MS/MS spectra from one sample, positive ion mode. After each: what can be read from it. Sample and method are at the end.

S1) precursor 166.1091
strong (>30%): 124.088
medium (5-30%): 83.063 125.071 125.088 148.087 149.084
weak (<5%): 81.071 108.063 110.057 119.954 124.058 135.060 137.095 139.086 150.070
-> Likely formula C7H11N5 ([M+H]+, ion C7H12N5+). A better scan would help confirm this. Observed at 9.0 min.
Candidates for C7H11N5 [M+H]+, with the chance of each: 2-(4,6-dimethylpyrimidin-2-yl)guanidine, Cc1cc(C)nc(N=C(N)N)n1: 17%; 2-(2,6-dimethylpyrimidin-4-yl)guanidine, Cc1cc(N=C(N)N)nc(C)n1: 6%; something else: 77%
Annotated peaks: 124.088 = C6H10N3+ (loss of CH2N2); 149.084 = C7H9N4+ (loss of NH3)

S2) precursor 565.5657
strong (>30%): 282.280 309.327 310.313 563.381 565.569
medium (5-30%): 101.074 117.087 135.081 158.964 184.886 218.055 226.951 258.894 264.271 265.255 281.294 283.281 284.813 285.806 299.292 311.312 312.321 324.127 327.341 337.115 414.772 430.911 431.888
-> Ion formula probably C36H73N2O2+. A better scan would help confirm this. Observed at 8.8 min.
Candidates for C36H72N2O2 [M+H]+, with the chance of each: N-[2-(hexadecanoylamino)ethyl]octadecanamide, CCCCCCCCCCCCCCCCCC(=O)NCCNC(=O)CCCCCCCCCCCCCCC: 15%; N-[4-(hexadecanoylamino)butyl]hexadecanamide, CCCCCCCCCCCCCCCC(=O)NCCCCNC(=O)CCCCCCCCCCCCCCC: 7%; something else: 78%
Annotated peaks: 135.081 = C9H11O+; 264.271 = C18H34N+; 265.255 = C18H33O+; 281.294 = C18H37N2+; 282.280 = C18H36NO+; 309.327 = C20H41N2+; 310.313 = C20H40NO+; 565.569 = C36H73N2O2+ (precursor)

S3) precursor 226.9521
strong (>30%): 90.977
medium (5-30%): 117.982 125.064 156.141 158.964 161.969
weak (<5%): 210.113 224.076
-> Likely inorganic or metal-containing ion. Observed at 8.7 min.

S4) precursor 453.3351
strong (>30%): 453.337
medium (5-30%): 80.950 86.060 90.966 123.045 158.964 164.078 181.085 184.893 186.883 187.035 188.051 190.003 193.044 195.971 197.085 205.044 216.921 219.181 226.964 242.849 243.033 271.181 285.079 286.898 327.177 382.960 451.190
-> Ion formula probably C30H45O3+. A better scan would help confirm this. Observed at 9.0 min.

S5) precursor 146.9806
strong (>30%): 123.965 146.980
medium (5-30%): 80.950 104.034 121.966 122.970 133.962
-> Likely inorganic or metal-containing ion. Observed at 8.6 min.

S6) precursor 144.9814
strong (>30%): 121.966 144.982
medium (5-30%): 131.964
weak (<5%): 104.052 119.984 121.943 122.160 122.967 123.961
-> Likely inorganic or metal-containing ion. Observed at 9.0 min.

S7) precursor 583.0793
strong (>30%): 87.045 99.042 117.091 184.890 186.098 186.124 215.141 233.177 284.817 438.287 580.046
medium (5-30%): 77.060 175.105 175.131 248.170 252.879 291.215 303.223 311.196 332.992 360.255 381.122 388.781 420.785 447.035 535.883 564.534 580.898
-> Likely inorganic or metal-containing ion. A better scan would help confirm this. Observed at 8.9 min.

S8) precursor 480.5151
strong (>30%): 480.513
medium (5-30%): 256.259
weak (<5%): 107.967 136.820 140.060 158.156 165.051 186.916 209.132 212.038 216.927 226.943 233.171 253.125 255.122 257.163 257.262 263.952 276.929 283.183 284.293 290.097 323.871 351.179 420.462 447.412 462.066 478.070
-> Ion formula probably C32H66NO+. A better scan would help confirm this. Observed at 8.9 min.

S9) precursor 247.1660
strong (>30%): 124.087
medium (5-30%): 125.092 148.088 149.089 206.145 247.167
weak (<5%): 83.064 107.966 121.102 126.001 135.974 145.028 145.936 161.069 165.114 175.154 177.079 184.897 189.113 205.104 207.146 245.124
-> Composition C12H19N6+; not identified further. A better scan would help confirm this. Observed at 8.5 min.
Annotated peaks: 124.087 = C6H10N3+ (loss of C6H9N3); 148.088 = C8H10N3+ (loss of C4H9N3); 165.114 = C8H13N4+ (loss of C4H6N2); 247.167 = C12H19N6+ (precursor)

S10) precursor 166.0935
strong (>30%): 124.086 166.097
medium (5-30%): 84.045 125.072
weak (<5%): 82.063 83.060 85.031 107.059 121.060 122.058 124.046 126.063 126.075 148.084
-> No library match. No confident formula. Small ions: 83.060 C4H7N2+. Observed at 8.7 min.

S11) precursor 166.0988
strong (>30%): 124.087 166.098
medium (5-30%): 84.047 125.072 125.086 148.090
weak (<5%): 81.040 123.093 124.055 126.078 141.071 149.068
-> Likely formula C8H11N3O ([M+H]+, ion C8H12N3O+). Likely class: Organonitrogen compounds. A better scan would help confirm this. Observed at 8.7 min.
Annotated peaks: 123.093 = C7H11N2+ (loss of HNCO); 124.087 = C6H10N3+ (loss of C2H2O); 125.072 = C6H9N2O+ (loss of C2H3N); 166.098 = C8H12N3O+ (precursor)

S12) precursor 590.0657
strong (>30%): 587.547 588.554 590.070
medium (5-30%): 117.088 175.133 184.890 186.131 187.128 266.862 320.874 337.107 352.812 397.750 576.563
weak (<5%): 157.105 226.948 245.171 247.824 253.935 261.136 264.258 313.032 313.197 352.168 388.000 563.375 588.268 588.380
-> Likely inorganic or metal-containing ion. Observed at 8.8 min.

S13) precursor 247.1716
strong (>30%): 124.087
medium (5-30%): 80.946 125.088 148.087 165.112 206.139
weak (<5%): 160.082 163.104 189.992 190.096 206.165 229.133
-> Ion formula probably C16H23O2+. A better scan would help confirm this. Observed at 8.5 min.

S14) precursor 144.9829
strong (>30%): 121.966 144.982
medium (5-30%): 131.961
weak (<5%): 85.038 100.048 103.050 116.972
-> Likely inorganic or metal-containing ion. Observed at 8.9 min.

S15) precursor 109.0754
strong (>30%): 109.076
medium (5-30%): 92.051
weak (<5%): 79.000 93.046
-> Likely formula C6H8N2 ([M+H]+, ion C6H9N2+). Observed at 9.0 min.

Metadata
Organism: Homo sapiens
Instrument: impact
Sample metadata: extract: ethanol-water (9:1); method: C18 reverse phase, ESI positive, Maxis Impact HD; clinical group: healthy; material: feces; time: day 0
Title: Malawi Legume Study
Keywords: Stool, metabolomics
Accession: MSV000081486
